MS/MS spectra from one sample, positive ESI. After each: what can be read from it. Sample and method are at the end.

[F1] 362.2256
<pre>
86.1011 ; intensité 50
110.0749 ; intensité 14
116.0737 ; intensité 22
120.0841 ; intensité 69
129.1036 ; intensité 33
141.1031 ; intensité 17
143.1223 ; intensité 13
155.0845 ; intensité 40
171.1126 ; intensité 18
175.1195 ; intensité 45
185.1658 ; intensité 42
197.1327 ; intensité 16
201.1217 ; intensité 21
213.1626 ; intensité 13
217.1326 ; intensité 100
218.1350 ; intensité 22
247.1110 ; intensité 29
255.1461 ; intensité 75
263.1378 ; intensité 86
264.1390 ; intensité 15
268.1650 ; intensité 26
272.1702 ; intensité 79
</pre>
By mass alone: 129.1036 C6H13N2O+. No confident formula. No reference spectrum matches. tR 188 s.

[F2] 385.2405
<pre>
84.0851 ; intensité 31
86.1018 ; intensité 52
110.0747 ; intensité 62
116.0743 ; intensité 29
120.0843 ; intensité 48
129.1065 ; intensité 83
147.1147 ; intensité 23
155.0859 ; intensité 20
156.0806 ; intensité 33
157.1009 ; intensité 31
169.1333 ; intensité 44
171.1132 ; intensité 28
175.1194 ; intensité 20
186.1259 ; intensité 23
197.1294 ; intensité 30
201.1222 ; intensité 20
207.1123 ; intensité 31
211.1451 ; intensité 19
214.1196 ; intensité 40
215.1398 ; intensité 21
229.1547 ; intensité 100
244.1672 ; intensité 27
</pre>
By mass alone: 155.0859 C12H11+. No confident formula. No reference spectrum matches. tR 194 s.

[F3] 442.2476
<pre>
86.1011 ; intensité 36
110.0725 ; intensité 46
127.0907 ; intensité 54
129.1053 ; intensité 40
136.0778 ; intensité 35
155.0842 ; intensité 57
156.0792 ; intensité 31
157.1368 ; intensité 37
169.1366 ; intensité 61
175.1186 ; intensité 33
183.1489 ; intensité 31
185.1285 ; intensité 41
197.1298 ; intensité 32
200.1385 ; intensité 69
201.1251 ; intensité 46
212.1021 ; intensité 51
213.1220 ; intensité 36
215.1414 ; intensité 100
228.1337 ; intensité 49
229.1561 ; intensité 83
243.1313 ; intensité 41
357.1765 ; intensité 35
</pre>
No confident formula. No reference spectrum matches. tR 192 s.

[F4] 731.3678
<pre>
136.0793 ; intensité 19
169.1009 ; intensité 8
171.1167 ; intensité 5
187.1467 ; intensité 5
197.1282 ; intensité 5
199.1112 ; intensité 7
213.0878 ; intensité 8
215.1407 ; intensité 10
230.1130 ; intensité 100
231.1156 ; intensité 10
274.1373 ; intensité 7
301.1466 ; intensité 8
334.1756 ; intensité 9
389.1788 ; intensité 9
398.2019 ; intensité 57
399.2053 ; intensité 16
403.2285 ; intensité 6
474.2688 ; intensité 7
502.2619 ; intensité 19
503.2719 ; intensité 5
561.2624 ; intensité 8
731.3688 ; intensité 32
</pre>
Best ion formula, uncertain: C34H51N8O10+. Confidence 0.65. tR 187 s.
Annotated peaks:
- 169.1009 C13H13+
- 171.1167 C13H15+
- 197.1282 C10H17N2O2+
- 199.1112 C14H15O+
- 215.1407 C10H19N2O3+
- 230.1130 C9H16N3O4+
- 274.1373 C6H20N5O7+
- 731.3688 C34H51N8O10+ precursor

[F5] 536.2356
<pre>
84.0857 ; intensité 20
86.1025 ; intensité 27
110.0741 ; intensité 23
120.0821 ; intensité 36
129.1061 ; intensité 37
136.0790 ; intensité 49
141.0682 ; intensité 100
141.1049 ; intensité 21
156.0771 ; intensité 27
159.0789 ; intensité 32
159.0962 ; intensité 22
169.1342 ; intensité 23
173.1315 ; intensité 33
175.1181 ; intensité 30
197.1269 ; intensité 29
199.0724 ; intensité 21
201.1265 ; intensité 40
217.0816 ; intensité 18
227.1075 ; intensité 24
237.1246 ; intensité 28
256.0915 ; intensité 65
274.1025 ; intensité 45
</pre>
By mass alone: 120.0821 C8H10N+. Commonly read as 120.0821 (phenylalanine immonium), though other structures fit. No confident formula. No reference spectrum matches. tR 185 s.

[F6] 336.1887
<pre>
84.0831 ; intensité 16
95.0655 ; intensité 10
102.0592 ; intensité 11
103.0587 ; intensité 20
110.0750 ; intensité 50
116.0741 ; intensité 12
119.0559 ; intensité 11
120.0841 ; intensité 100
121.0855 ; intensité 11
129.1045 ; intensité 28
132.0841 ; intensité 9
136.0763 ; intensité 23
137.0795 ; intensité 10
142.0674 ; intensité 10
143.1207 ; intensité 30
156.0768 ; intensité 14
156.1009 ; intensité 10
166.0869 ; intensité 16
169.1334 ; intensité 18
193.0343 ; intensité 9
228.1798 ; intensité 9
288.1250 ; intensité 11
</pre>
Ion C17H26N3O4+, likely [M+H]+ of C17H25N3O4; structure open. Some main peaks are unassigned, so the spectrum may be mixed. tR 194 s.

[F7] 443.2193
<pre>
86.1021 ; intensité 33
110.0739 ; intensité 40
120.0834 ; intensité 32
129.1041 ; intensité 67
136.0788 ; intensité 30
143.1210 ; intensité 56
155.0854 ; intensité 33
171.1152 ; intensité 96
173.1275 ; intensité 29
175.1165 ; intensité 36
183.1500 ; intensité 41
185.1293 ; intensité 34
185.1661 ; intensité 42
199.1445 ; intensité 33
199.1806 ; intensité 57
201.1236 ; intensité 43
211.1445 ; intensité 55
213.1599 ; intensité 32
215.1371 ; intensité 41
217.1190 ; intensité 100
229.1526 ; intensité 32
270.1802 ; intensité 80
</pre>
By mass alone: 155.0854 C12H11+. No confident formula. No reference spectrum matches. tR 186 s.

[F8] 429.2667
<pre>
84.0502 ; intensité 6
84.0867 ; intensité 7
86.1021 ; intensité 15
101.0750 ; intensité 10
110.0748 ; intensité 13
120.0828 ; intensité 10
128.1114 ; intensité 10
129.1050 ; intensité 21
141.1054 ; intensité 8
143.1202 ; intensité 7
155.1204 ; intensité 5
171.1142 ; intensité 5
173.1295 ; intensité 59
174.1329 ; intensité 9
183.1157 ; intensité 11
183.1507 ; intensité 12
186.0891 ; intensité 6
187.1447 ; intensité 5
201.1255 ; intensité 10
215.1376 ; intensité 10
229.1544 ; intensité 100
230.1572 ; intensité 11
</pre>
Ion C20H37N4O6+, likely [M+H]+ of C20H36N4O6; structure open. This scan alone may not settle the call. Confidence 0.77. tR 191 s.
Annotated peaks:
- 171.1142 C8H15N2O2+
- 173.1295 C8H17N2O2+
- 183.1157 C14H15+
- 183.1507 C10H19N2O+
- 187.1447 C9H19N2O2+
- 215.1376 C10H19N2O3+
- 229.1544 C11H21N2O3+

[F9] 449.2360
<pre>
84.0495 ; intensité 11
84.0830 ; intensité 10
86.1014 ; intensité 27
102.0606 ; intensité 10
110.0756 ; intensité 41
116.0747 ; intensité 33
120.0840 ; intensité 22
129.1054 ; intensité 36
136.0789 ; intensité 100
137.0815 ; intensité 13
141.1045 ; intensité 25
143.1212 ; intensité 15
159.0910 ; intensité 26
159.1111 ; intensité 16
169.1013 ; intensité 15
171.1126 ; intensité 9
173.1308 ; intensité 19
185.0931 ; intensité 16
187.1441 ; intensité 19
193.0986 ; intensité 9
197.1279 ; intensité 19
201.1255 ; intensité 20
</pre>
Best ion formula, uncertain: C22H33N4O6+. Some main peaks are unassigned, so the spectrum may be mixed. tR 191 s.

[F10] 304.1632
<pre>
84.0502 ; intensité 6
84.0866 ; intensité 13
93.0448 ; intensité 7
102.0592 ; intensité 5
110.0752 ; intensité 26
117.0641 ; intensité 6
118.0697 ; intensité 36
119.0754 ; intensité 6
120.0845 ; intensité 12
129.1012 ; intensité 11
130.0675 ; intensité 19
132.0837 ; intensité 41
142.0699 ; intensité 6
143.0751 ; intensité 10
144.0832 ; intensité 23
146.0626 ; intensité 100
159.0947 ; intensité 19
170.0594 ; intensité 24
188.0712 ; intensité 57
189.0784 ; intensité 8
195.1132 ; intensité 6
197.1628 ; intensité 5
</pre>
Best ion formula, uncertain: C16H22N3O3+. This scan alone may not settle the call. Some main peaks are unassigned, so the spectrum may be mixed. tR 188 s.

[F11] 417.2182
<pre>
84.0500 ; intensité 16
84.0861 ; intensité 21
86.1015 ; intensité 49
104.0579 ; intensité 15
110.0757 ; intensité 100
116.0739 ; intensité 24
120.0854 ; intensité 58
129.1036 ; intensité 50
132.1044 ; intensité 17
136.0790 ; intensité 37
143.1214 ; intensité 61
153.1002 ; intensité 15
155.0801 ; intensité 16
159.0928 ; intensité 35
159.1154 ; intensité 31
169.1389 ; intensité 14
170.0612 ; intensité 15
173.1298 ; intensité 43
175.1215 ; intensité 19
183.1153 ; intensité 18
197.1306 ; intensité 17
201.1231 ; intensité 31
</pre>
By mass alone: 129.1036 C6H13N2O+. No confident formula. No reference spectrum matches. tR 196 s.

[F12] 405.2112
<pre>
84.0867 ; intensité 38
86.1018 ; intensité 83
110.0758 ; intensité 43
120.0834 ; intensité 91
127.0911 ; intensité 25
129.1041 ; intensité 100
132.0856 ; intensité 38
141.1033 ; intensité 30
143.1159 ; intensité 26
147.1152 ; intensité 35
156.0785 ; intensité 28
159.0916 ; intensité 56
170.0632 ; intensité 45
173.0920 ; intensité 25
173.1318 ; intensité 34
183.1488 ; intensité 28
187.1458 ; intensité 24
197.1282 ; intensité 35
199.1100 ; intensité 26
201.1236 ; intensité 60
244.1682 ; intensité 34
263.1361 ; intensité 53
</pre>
By mass alone: 159.0916 C10H11N2+, 141.1033 C7H13N2O+. Commonly read as 159.0916 (tryptophan immonium), though other structures fit. No confident formula. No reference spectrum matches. tR 190 s.

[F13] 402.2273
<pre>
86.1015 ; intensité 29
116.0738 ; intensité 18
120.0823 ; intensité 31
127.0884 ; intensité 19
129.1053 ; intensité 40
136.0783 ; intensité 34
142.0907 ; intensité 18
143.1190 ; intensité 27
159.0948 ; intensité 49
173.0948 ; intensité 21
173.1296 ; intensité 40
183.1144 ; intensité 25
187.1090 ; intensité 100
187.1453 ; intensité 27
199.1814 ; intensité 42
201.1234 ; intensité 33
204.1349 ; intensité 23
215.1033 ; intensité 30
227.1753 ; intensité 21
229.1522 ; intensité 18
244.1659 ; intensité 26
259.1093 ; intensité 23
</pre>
By mass alone: 143.1190 C7H15N2O+, 120.0823 C8H10N+. Commonly read as 120.0823 (phenylalanine immonium), though other structures fit. No confident formula. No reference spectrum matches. tR 184 s.

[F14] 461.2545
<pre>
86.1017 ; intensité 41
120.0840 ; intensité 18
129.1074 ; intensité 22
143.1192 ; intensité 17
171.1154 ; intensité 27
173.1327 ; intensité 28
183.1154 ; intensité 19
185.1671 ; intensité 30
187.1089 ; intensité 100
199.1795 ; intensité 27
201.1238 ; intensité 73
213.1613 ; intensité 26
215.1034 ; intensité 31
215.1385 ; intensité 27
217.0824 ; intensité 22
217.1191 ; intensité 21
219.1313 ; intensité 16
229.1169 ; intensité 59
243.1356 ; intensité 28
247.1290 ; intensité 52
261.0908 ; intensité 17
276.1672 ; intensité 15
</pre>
Best ion formula, uncertain: C20H37N4O8+. This spectrum alone may not be enough to confirm it. Confidence 0.54. tR 188 s.
Annotated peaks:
- 143.1192 C7H15N2O+
- 173.1327 C13H17+
- 187.1089 C8H15N2O3+
- 199.1795 C11H23N2O+
- 201.1238 C9H17N2O3+
- 213.1613 C11H21N2O2+
- 215.1034 C9H15N2O4+
- 215.1385 C10H19N2O3+
- 217.0824 C8H13N2O5+
- 217.1191 C9H17N2O4+
- 229.1169 C10H17N2O4+
- 243.1356 C11H19N2O4+
- 247.1290 C10H19N2O5+

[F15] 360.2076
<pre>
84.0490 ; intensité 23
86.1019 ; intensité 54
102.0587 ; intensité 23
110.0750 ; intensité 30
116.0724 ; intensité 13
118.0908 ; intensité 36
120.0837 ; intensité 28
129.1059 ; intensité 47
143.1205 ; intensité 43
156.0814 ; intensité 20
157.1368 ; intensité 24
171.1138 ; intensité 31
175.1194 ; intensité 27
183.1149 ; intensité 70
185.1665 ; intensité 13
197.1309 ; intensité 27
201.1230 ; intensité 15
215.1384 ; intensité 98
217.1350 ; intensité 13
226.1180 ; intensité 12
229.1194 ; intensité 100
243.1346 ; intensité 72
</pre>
Best ion formula, uncertain: C16H30N3O6+. This scan alone may not settle the call. tR 184 s.

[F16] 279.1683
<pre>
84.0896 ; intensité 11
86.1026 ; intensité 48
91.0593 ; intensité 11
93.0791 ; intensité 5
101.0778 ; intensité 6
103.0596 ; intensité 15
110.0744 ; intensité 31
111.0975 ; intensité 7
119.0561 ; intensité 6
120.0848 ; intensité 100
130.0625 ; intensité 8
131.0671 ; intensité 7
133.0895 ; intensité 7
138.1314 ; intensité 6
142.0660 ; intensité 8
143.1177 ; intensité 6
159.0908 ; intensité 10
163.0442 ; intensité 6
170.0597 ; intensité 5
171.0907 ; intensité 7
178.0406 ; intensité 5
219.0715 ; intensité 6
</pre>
Best ion formula, uncertain: C15H23N2O3+. Some main peaks are unassigned, so the spectrum may be mixed. tR 195 s.

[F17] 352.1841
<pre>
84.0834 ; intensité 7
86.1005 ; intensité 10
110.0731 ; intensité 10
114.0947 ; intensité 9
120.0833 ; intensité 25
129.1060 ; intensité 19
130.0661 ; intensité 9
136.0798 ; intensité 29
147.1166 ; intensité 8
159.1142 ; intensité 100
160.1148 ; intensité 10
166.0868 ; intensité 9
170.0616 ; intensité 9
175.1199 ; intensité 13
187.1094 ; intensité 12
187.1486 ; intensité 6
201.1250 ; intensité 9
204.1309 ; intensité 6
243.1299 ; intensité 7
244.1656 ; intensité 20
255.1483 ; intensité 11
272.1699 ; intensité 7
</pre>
Best ion formula, uncertain: C17H26N3O5+. Confidence 0.59. tR 192 s.
Annotated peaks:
- 130.0661 C9H8N+
- 147.1166 C11H15+
- 159.1142 C7H15N2O2+
- 166.0868 C9H12NO2+
- 170.0616 C11H8NO+
- 187.1094 C8H15N2O3+
- 187.1486 C14H19+
- 201.1250 C9H17N2O3+
- 244.1656 C11H22N3O3+
- 255.1483 C16H19N2O+ (CH7NO4 lost)
Possible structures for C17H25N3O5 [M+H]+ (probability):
- Ser-Val-Phe, CC(C)C(NC(=O)C(N)CO)C(=O)NC(Cc1ccccc1)C(=O)O, p=23%
- CC(C)C(NC(=O)C(O)CN)C(=O)NC(Cc1ccccc1)C(=O)O, p=6%
- other, p=71%

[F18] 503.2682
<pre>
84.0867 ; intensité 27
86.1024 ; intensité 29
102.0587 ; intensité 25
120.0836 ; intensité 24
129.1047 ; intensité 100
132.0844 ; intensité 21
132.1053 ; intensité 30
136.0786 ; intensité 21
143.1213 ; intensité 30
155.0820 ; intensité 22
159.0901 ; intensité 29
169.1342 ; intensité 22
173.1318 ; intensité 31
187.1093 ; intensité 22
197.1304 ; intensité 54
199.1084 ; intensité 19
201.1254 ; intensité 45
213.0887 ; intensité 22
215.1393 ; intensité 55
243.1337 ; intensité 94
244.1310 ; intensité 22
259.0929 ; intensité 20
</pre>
Best ion formula, uncertain: C22H39N4O9+. Confidence 0.69. tR 197 s.
Annotated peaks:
- 155.0820 C7H11N2O2+
- 169.1342 C9H17N2O+
- 173.1318 C13H17+
- 187.1093 C8H15N2O3+
- 199.1084 C9H15N2O3+
- 213.0887 C9H13N2O4+
- 215.1393 C10H19N2O3+
- 243.1337 C11H19N2O4+
- 259.0929 C10H15N2O6+
Possible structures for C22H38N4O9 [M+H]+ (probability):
- CC(C)CC(N)C(=O)NC(CCC(=O)O)C(=O)NC(CCC(=O)O)C(=O)NC(CC(C)C)C(=O)O, p=15%
- other, p=85%

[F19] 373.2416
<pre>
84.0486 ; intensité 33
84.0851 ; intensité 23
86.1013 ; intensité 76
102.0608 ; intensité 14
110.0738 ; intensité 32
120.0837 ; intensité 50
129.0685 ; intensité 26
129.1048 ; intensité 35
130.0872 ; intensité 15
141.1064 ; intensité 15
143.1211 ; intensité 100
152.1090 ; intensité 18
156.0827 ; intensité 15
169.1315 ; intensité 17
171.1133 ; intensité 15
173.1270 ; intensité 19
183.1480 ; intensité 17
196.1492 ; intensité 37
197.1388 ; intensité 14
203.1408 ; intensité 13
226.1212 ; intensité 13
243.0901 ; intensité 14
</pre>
Best ion formula, uncertain: C17H33N4O5+. Some main peaks are unassigned, so the spectrum may be mixed. tR 191 s.

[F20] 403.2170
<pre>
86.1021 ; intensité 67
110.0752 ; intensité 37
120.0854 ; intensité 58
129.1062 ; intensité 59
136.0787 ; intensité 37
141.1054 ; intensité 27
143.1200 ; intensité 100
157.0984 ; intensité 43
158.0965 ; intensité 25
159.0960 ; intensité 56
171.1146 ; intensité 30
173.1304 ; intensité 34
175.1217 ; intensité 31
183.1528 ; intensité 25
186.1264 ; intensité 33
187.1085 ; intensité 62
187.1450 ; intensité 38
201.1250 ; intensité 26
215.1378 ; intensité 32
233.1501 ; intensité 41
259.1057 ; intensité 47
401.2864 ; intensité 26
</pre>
By mass alone: 158.0965 C11H12N+. No confident formula. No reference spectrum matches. tR 186 s.

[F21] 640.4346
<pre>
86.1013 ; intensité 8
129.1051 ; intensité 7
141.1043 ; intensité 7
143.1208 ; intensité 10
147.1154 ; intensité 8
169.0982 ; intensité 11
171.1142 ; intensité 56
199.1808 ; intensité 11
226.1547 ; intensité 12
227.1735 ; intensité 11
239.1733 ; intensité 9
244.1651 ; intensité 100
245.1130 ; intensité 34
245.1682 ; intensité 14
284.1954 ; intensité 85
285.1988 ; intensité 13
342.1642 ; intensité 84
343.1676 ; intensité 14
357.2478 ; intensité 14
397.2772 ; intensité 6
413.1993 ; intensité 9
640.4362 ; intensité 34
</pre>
Best ion formula, uncertain: C31H58N7O7+. Confidence 0.69. tR 190 s.
Annotated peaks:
- 169.0982 C8H13N2O2+
- 171.1142 C8H15N2O2+
- 199.1808 C11H23N2O+
- 226.1547 C11H20N3O2+
- 239.1733 C8H23N4O4+
- 244.1651 C11H22N3O3+
- 342.1642 C15H24N3O6+
- 397.2772 C15H37N6O6+
- 640.4362 C31H58N7O7+ precursor

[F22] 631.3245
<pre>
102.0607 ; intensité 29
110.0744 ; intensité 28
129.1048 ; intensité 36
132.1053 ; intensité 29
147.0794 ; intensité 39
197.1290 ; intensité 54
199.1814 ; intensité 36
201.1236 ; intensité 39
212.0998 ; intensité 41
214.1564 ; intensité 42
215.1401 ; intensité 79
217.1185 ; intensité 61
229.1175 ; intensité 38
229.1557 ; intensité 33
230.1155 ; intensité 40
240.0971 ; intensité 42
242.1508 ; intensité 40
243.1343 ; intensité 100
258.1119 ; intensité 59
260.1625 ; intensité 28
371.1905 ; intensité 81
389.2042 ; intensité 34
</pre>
Ion C27H47N6O11+, likely [M+H]+ of C27H46N6O11; structure open. Confidence 0.78. tR 186 s.
Annotated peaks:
- 197.1290 C10H17N2O2+
- 199.1814 C11H23N2O+
- 201.1236 C9H17N2O3+
- 214.1564 C10H20N3O2+
- 215.1401 C10H19N2O3+
- 229.1175 C10H17N2O4+
- 229.1557 C11H21N2O3+
- 240.0971 C10H14N3O4+
- 242.1508 C11H20N3O3+
- 258.1119 C15H16NO3+

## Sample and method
Sample origin: Mus musculus
MS platform: maXis 4G
Run details: material: duodenum; treatment: PLT bile acid gavage; extract: methanol-water (7:3)
Project: Bile acids gavage experiment
Tags: bile acids, mice
Repository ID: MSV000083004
